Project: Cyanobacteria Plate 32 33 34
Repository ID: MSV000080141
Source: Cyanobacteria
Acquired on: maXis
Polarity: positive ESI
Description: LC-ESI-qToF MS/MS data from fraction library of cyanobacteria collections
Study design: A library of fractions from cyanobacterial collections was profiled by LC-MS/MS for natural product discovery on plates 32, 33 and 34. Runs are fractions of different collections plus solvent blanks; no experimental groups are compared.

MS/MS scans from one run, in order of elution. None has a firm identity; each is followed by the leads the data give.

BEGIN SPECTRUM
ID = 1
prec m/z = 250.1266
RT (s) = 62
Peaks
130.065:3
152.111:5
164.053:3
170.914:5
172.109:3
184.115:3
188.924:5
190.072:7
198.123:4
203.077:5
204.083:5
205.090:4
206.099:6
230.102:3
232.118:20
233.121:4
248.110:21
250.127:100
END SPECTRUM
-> Mass differences fit C2H6O to 204.083. Low-mass fragments fit 130.065 C9H8N+.

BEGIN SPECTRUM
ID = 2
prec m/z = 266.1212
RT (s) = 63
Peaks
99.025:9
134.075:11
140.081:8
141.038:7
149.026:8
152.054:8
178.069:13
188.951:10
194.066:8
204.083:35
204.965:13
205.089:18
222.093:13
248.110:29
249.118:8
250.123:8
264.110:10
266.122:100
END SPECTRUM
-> Ion C14H20NO2S+, likely [M+H]+ of C14H19NO2S; structure open.

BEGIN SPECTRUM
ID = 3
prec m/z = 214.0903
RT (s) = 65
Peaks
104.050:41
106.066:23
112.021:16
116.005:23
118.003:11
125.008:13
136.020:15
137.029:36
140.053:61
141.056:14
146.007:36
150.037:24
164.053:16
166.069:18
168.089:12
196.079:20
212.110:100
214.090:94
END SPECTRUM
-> Mass differences fit H2O to 196.079.

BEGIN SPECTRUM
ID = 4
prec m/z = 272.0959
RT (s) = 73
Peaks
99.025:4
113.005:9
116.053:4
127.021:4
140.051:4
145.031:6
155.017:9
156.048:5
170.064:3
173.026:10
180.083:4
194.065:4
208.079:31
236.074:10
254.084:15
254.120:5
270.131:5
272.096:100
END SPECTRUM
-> Ion C12H18NO4S+, likely [M+H]+ of C12H17NO4S; structure open. (p = 0.75).
Peaks:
  99.025 C5H7S+
  113.005 C5H5OS+
  116.053 C5H10NS+
  127.021 C6H7OS+
  145.031 C6H9O2S+
  155.017 C7H7O2S+
  156.048 C7H10NOS+
  170.064 C8H12NOS+
  173.026 C7H9O3S+
  236.074 C12H14NO2S+
  254.084 C12H16NO3S+
  272.096 C12H18NO4S+ precursor

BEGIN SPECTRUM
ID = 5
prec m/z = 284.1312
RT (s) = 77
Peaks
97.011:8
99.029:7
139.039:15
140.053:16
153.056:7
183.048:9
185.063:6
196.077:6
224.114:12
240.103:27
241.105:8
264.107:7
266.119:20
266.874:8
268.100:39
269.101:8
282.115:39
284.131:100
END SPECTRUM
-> Candidate ion formulas, none certain: C14H22NO3S+, score 0.58. The first would be C14H21NO3S as [M+H]+. If C14H22NO3S+: fragments: 268.100 C13H18NO3S+, 266.119 C14H20NO2S+, 240.103 C12H18NO2S+, 185.063 C9H13O2S+, 183.048 C9H11O2S+, 139.039 C7H7O3+, 97.011 C5H5S+. Mass differences fit H2O to 266.119.

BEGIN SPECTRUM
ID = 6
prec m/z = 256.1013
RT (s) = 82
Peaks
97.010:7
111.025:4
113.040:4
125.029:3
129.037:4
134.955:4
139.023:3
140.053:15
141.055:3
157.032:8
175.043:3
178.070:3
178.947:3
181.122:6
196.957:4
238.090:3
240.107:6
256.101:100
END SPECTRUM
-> Candidate ion formulas, none certain: C12H18NO3S+, score 0.17. Mass differences fit H2O to 238.090.

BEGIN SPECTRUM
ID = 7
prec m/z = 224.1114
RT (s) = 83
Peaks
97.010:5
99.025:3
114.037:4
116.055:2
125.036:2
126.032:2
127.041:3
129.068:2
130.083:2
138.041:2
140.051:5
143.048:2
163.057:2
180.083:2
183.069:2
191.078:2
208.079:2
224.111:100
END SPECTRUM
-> Ion formula probably C12H18NOS+. A better scan would help confirm this.

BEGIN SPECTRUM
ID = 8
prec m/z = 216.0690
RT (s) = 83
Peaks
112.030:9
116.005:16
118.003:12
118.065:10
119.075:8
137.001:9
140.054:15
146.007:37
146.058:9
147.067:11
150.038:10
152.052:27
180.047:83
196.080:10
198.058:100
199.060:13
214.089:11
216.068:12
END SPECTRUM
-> Ion C9H14NO3S+, likely [M+H]+ of C9H13NO3S; structure open. (p = 0.78).
Peaks:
  118.065 C8H8N+
  147.067 C9H9NO+•
  150.038 C8H8NS+
  180.047 C9H10NOS+
  198.058 C9H12NO2S+
  216.068 C9H14NO3S+ precursor

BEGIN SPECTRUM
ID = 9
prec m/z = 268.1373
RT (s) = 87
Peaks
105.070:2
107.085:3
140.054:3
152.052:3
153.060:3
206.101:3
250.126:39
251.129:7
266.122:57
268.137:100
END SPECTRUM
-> Ion C14H22NO2S+, likely [M+H]+ of C14H21NO2S; structure open.

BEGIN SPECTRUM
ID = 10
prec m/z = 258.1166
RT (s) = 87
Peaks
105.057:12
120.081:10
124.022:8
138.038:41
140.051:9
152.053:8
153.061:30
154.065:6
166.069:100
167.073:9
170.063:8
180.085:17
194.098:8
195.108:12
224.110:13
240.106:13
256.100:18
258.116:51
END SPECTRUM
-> Candidate ion formulas, none certain: C12H20NO3S+, score 0.85. The first would be C12H19NO3S as [M+H]+. If C12H20NO3S+: main product ions: 240.106 C12H18NO2S+, 170.063 C8H12NOS+, 124.022 C6H6NS+, 120.081 C8H10N+. Mass differences fit H2O to 240.106.

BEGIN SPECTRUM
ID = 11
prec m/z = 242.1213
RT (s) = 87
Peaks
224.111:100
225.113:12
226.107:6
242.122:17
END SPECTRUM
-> Ion C12H20NO2S+, likely [M+H]+ of C12H19NO2S; structure open. (p = 0.84)

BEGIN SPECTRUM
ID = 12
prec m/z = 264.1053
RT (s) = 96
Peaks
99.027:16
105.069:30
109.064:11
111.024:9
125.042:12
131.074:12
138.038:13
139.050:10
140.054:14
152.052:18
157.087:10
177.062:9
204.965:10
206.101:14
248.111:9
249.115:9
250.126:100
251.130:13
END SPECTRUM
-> Low-mass fragments fit 139.050 C6H7N2O2+, 105.069 C8H9+.

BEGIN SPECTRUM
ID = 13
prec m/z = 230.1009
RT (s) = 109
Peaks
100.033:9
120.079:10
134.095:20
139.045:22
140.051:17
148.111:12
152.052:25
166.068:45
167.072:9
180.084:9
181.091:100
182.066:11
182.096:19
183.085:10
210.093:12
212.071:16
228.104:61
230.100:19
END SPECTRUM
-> Not annotated.

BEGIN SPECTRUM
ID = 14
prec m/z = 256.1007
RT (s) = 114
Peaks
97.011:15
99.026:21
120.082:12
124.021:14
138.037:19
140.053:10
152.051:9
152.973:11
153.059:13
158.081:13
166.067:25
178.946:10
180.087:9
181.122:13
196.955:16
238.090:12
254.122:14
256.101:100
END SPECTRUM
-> Ion formula probably C12H18NO3S+. (p = 0.57).
Peaks:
  97.011 C5H5S+
  99.026 C5H7S+
  124.021 C6H6NS+
  158.081 C7H12NO3+
  181.122 C11H17O2+
  238.090 C12H16NO2S+
  256.101 C12H18NO3S+ precursor

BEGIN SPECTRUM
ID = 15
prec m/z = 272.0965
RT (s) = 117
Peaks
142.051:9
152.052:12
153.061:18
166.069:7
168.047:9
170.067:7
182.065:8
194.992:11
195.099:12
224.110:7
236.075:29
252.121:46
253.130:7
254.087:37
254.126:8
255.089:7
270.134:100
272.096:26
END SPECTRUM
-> Mass differences fit 2 H2O to 236.075.

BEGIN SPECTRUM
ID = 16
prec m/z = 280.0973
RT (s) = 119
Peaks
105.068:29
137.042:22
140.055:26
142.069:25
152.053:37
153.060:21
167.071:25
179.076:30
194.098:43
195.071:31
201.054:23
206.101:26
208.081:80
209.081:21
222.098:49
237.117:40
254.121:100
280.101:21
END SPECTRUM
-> Ion formula probably C17H14NO3+. Much of the strong signal is not assigned to this ion.

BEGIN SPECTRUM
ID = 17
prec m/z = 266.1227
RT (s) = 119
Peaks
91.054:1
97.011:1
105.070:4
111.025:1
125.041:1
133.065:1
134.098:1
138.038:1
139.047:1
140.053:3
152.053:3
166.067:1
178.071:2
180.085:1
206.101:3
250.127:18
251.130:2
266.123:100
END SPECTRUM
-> Candidate ion formulas, none certain: C10H20NO7+, score 0.85; C14H20NO2S+, score 0.14. The first would be C10H19NO7 as [M+H]+. If C10H20NO7+: assigned ions: 206.101 C8H16NO5+, 133.065 C9H9O+, 105.070 C8H9+, 91.054 C7H7+. Mass differences fit C2H4O2 to 206.101.

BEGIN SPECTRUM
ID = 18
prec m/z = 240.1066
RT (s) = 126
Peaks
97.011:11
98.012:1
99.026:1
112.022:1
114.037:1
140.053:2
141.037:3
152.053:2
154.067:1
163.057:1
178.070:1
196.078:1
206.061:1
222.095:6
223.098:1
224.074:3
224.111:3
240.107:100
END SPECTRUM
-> Ion C12H18NO2S+, likely [M+H]+ of C12H17NO2S; structure open. (p = 0.81).
Peaks:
  97.011 C5H5S+
  99.026 C5H7S+
  112.022 C5H6NS+
  114.037 C5H8NS+
  141.037 C7H9OS+
  163.057 C10H11S+
  196.078 C10H14NOS+
  222.095 C12H16NOS+
  224.074 C11H14NO2S+
  240.107 C12H18NO2S+ precursor

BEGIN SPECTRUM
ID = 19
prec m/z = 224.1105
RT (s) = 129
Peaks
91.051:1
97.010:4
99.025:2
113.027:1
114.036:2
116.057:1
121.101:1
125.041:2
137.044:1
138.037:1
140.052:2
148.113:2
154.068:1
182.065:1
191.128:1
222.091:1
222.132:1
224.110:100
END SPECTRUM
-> Ion formula probably C12H18NOS+. (p = 0.66).
Peaks:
  97.010 C5H5S+
  99.025 C5H7S+
  121.101 C9H13+
  125.041 C7H9S+
  148.113 C10H14N+

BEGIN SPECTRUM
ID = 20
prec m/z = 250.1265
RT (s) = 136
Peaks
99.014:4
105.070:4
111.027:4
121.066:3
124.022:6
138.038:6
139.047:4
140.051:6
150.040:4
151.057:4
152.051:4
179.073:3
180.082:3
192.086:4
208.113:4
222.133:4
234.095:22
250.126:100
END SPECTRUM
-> Ion formula probably C14H20NOS+. (p = 0.54).
Peaks:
  105.070 C8H9+
  111.027 C6H7S+
  121.066 C8H9O+
  124.022 C6H6NS+
  151.057 C9H11S+
  234.095 C13H16NOS+
  250.126 C14H20NOS+ precursor

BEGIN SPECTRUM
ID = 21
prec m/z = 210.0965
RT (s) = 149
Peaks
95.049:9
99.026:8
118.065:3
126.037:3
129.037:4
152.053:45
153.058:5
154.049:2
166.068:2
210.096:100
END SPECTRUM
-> Ion C11H16NOS+, likely [M+H]+ of C11H15NOS; structure open. (p = 0.73).
Peaks:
  95.049 C6H7O+
  99.026 C5H7S+
  118.065 C8H8N+
  126.037 C6H8NS+
  129.037 C6H9OS+
  210.096 C11H16NOS+ precursor

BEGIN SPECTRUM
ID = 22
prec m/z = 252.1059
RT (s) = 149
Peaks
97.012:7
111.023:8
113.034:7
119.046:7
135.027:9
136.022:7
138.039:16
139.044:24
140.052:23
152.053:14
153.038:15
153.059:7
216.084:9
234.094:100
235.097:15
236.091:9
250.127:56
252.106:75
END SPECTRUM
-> Low-mass fragments fit 113.034 C4H5N2O2+.

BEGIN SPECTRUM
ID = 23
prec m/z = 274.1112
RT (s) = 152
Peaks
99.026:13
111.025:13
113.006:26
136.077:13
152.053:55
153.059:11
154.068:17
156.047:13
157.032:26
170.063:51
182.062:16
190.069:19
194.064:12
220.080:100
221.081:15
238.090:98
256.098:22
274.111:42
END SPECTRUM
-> Ion C12H20NO4S+, likely [M+H]+ of C12H19NO4S; structure open. (p = 0.81).
Peaks:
  99.026 C5H7S+
  113.006 C5H5OS+
  156.047 C7H10NOS+
  157.032 C7H9O2S+
  170.063 C8H12NOS+
  182.062 C9H12NOS+
  190.069 C11H12NS+
  194.064 C10H12NOS+
  220.080 C12H14NOS+
  238.090 C12H16NO2S+
  256.098 C12H18NO3S+
  274.111 C12H20NO4S+ precursor

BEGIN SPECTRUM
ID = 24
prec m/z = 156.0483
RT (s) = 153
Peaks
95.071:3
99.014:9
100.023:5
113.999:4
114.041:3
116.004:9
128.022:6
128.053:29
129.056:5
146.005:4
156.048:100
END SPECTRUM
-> Ion C7H10NOS+, likely [M+H]+ of C7H9NOS; structure open.

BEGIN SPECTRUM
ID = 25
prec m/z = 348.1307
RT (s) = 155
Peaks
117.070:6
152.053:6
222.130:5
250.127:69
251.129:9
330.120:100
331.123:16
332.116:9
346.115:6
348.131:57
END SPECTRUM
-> Candidate ion formulas, none certain: C15H26NO4S2+, score 0.47. Mass differences fit H2O to 330.120. Low-mass fragments fit 117.070 C9H9+.
